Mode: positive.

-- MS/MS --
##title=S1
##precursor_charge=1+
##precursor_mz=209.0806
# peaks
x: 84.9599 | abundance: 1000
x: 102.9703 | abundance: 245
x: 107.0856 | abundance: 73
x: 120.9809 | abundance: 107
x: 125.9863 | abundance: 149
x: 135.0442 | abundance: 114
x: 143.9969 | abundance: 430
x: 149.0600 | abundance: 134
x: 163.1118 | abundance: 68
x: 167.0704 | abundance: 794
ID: Composition C11H13O4+; not identified further. Much of the strong signal is not assigned to this ion. Eluted at 209 s.

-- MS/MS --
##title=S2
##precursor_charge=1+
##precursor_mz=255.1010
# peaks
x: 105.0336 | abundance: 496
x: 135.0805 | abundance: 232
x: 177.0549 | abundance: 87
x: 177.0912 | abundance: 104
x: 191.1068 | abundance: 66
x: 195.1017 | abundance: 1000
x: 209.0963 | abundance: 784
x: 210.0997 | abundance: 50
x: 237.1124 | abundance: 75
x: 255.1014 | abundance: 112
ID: Tentatively Ketoprofen, CC(C(=O)O)c1cccc(C(=O)c2ccccc2)c1 (C16H14O3, [M+H]+). (p = 0.67). Eluted at 210 s.
Peak assignments: m/z 105.0336 C7H5O+ | m/z 135.0805 C9H11O+ | m/z 177.0549 C10H9O3+ | m/z 209.0963 C15H13O+ | m/z 255.1014 precursor
Structure candidates for C16H14O3 [M+H]+, most likely first: Ketoprofen, CC(C(=O)O)c1cccc(C(=O)c2ccccc2)c1: 0.67 | something else: 0.33

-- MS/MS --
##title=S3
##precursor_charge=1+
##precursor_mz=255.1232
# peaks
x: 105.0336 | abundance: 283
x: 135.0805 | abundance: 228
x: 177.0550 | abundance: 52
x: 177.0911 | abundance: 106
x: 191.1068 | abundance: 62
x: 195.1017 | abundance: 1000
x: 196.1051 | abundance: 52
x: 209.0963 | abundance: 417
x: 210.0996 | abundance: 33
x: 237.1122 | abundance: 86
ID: [M+H]+ of C13H18O5; a weak lead is 3,4-dimethyl-5-carboxyethyl-2-furanbutanoic acid, Cc1c(CCCC(=O)O)oc(CCC(=O)O)c1C or something close to it. (p = 0.50). Eluted at 212 s.
Peak assignments: m/z 105.0336 C7H5O+ | m/z 135.0805 C9H11O+ | m/z 177.0550 C10H9O3+ | m/z 177.0911 C11H13O2+ | m/z 191.1068 C12H15O2+ | m/z 195.1017 C11H15O3+ | m/z 237.1122 C13H17O4+
Structure candidates for C13H18O5 [M+H]+, most likely first: 3,4-dimethyl-5-carboxyethyl-2-furanbutanoic acid, Cc1c(CCCC(=O)O)oc(CCC(=O)O)c1C: 0.33 | 4-methyl-5-carboxyethyl-2-furanpentanoic acid, Cc1cc(CCCCC(=O)O)oc1CCC(=O)O: 0.19 | something else: 0.48

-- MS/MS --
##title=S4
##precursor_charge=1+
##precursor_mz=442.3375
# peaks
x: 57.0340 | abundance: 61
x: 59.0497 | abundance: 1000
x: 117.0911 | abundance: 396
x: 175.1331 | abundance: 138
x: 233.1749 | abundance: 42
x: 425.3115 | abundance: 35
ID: [M+NH4]+ of C21H44O8, probably PPG (7), CC(O)COC(C)COC(C)COC(C)COC(C)COC(C)COC(C)CO. Likely class: Organooxygen compounds. (p = 0.86). Eluted at 212 s.
Peak assignments: m/z 57.0340 C3H5O+ | m/z 59.0497 C3H7O+ | m/z 117.0911 C6H13O2+ | m/z 175.1331 C9H19O3+ | m/z 233.1749 C12H25O4+
Structure candidates for C21H44O8 [M+NH4]+, most likely first: PPG (7), CC(O)COC(C)COC(C)COC(C)COC(C)COC(C)COC(C)CO: 0.86 | CC(O)COCC(C)OCC(C)OCC(C)OCC(C)OCC(C)OCC(C)O: 0.03 | something else: 0.11

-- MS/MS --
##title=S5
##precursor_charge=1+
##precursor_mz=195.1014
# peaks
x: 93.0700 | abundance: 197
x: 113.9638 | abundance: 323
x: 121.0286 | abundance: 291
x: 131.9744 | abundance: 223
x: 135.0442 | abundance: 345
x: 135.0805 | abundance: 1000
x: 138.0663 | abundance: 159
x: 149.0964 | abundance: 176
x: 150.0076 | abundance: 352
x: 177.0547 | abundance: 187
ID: Likely formula C11H14O3 ([M+H]+, ion C11H15O3+). (p = 0.76). Eluted at 212 s.
Peak assignments: m/z 93.0700 C7H9+ | m/z 121.0286 C7H5O2+ | m/z 135.0442 C8H7O2+ | m/z 135.0805 C9H11O+ | m/z 149.0964 C10H13O+

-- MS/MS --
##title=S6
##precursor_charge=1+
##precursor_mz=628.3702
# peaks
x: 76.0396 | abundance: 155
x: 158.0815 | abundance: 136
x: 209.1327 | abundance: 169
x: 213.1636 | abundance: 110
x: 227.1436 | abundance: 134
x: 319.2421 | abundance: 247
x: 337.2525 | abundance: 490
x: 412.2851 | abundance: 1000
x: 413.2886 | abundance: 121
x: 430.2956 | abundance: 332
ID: Likely formula C32H53NO11 ([M+H]+, ion C32H54NO11+). Likely class: Steroids and steroid derivatives. (p = 0.97). Eluted at 213 s.
Peak assignments: m/z 76.0396 C2H6NO2+ | m/z 158.0815 C7H12NO3+ | m/z 209.1327 C16H17+ | m/z 213.1636 C16H21+ | m/z 227.1436 C16H19O+ | m/z 319.2421 C24H31+ | m/z 337.2525 C24H33O+ | m/z 430.2956 C26H40NO4+
Structure candidates for C32H53NO11 [M+H]+, most likely first: CC(CCC(=O)NCC(=O)O)C1CCC2C3C(O)CC4CC(OC5OC(CO)C(O)C(O)C5O)CCC4(C)C3CC(O)C12C (in silico): 0.08 | CC(CCC(=O)NCC(=O)O)C1CCC2C3C(O)CC4CC(O)CCC4(C)C3CC(OC3OC(CO)C(O)C(O)C3O)C12C (in silico): 0.03 | something else: 0.89

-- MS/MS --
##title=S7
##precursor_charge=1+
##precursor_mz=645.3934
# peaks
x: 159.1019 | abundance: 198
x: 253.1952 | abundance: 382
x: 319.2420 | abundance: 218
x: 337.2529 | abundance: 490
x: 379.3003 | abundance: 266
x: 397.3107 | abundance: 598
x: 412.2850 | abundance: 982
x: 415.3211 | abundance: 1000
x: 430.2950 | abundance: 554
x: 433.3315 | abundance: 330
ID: Likely formula C32H53NO11 ([M+NH4]+, ion C32H57N2O11+). Likely class: Steroids and steroid derivatives. This scan alone may not settle the call. (p = 0.79). Eluted at 213 s.
Peak assignments: m/z 159.1019 C8H15O3+ | m/z 253.1952 C19H25+ | m/z 319.2420 C24H31+ | m/z 337.2529 C24H33O+ | m/z 415.3211 C27H43O3+ | m/z 433.3315 C27H45O4+

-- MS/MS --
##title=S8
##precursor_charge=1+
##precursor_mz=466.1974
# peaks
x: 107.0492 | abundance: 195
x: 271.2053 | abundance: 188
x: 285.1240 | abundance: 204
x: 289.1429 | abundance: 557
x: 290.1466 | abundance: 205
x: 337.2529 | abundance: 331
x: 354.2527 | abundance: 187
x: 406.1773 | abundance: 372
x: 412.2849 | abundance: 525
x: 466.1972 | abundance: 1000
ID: Likely formula C25H27N3O6 ([M+H]+, ion C25H28N3O6+). Likely class: Tetrapyrroles and derivatives. This scan alone may not settle the call. (p = 0.91). Eluted at 214 s.
Peak assignments: m/z 107.0492 C7H7O+ | m/z 285.1240 C16H17N2O3+ | m/z 289.1429 C17H21O4+ | m/z 406.1773 C23H24N3O4+ | m/z 466.1972 precursor
Structure candidates for C25H27N3O6 [M+H]+, most likely first: Uroerythrin, C=CC1=C(C)C(=O)N=C1C=c1[nH]c(=Cc2[nH]c(O)c(C)c2CCC(=O)O)c(CCC(=O)O)c1C: 0.34 | C=CC1=C(C)C(=Cc2[nH]c(C=C3NC(=O)C(C)=C3CCC(=O)O)c(CCC(=O)O)c2C)NC1=O: 0.32 | something else: 0.34

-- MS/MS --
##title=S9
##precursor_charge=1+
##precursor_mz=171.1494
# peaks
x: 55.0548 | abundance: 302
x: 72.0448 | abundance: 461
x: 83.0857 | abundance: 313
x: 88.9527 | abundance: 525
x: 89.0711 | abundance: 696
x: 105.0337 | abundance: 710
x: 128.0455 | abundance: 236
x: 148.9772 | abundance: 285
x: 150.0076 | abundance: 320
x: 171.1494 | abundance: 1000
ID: Best ion formula, uncertain: C9H19N2O+. (p = 0.57). Eluted at 215 s.
Peak assignments: m/z 55.0548 C4H7+ | m/z 72.0448 C3H6NO+ | m/z 83.0857 C6H11+ | m/z 89.0711 C3H9N2O+ | m/z 171.1494 precursor

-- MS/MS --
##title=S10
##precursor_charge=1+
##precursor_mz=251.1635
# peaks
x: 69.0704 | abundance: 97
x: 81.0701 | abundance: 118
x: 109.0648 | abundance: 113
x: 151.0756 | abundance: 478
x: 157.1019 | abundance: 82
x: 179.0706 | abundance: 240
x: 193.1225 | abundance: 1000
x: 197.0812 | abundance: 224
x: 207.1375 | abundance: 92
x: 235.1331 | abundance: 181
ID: Best ion formula, uncertain: C15H23O3+. (p = 0.80). Eluted at 215 s.
Peak assignments: m/z 69.0704 C5H9+ | m/z 81.0701 C6H9+ | m/z 109.0648 C7H9O+ | m/z 151.0756 C9H11O2+ | m/z 157.1019 C12H13+ | m/z 179.0706 C10H11O3+ | m/z 193.1225 C12H17O2+ | m/z 207.1375 C13H19O2+ | m/z 235.1331 C14H19O3+

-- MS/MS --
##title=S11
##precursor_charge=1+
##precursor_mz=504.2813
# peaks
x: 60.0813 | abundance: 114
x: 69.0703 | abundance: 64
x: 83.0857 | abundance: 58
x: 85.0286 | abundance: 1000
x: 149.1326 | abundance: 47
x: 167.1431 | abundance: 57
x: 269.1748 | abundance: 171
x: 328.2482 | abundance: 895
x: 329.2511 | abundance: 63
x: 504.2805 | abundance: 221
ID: Best ion formula, uncertain: C24H42NO10+. This scan alone may not settle the call. (p = 0.79). Eluted at 216 s.
Peak assignments: m/z 60.0813 C3H10N+ | m/z 69.0703 C5H9+ | m/z 83.0857 C6H11+ | m/z 85.0286 C4H5O2+ | m/z 149.1326 C11H17+ | m/z 167.1431 C11H19O+ | m/z 269.1748 C15H25O4+ | m/z 328.2482 C18H34NO4+ | m/z 504.2805 precursor

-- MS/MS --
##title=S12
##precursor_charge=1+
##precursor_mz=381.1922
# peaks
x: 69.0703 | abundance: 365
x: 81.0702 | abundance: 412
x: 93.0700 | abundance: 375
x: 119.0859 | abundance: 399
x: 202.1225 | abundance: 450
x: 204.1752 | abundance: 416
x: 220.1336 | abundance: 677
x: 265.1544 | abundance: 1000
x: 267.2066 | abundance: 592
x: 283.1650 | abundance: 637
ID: Likely formula C20H28O7 ([M+H]+, ion C20H29O7+). This scan alone may not settle the call. (p = 0.76). Eluted at 216 s.
Peak assignments: m/z 69.0703 C5H9+ | m/z 81.0702 C6H9+ | m/z 93.0700 C7H9+ | m/z 119.0859 C9H11+

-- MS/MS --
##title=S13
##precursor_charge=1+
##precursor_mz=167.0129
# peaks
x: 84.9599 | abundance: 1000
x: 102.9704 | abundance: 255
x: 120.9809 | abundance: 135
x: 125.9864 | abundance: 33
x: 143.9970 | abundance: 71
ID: Probably not a sample metabolite as such: calcium adduct ion, CaC5H7N2O2+. (p = 0.89). Eluted at 217 s.

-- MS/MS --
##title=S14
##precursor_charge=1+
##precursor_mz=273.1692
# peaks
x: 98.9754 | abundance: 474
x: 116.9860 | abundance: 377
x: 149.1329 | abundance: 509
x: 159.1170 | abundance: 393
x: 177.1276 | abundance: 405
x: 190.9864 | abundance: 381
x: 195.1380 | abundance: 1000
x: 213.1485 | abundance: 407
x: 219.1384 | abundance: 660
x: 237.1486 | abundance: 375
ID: Likely formula C14H24O5 ([M+H]+, ion C14H25O5+). (p = 0.86). Eluted at 218 s.
Peak assignments: m/z 149.1329 C11H17+ | m/z 159.1170 C12H15+ | m/z 177.1276 C12H17O+ | m/z 195.1380 C12H19O2+ | m/z 213.1485 C12H21O3+ | m/z 219.1384 C14H19O2+ | m/z 237.1486 C14H21O3+
Structure candidates for C14H24O5 [M+H]+, most likely first: 8-[5-(carboxymethyl)oxolan-2-yl]octanoic acid, O=C(O)CCCCCCCC1CCC(CC(=O)O)O1: 0.34 | something else: 0.66

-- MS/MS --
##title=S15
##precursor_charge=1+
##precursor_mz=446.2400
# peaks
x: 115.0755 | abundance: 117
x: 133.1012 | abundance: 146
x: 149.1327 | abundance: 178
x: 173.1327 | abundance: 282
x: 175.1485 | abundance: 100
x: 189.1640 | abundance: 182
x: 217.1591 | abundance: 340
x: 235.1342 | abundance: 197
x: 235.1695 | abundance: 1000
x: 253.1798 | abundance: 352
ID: Best ion formula, uncertain: C21H36NO9+. (p = 0.59). Eluted at 219 s.
Peak assignments: m/z 115.0755 C6H11O2+ | m/z 133.1012 C10H13+ | m/z 149.1327 C11H17+ | m/z 173.1327 C13H17+ | m/z 175.1485 C13H19+ | m/z 189.1640 C14H21+ | m/z 217.1591 C15H21O+ | m/z 235.1342 C14H19O3+ | m/z 235.1695 C15H23O2+ | m/z 253.1798 C15H25O3+

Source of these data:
Species: Homo sapiens
Instrument: Q Exactive
Study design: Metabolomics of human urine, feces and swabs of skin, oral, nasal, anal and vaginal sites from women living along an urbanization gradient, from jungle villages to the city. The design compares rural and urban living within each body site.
Sample metadata: extract: methanol; method: C18 positive ESI, Q Exactive; clinical group: healthy; material: urine
Data set: Amerindians UrbanizationGradient
Repository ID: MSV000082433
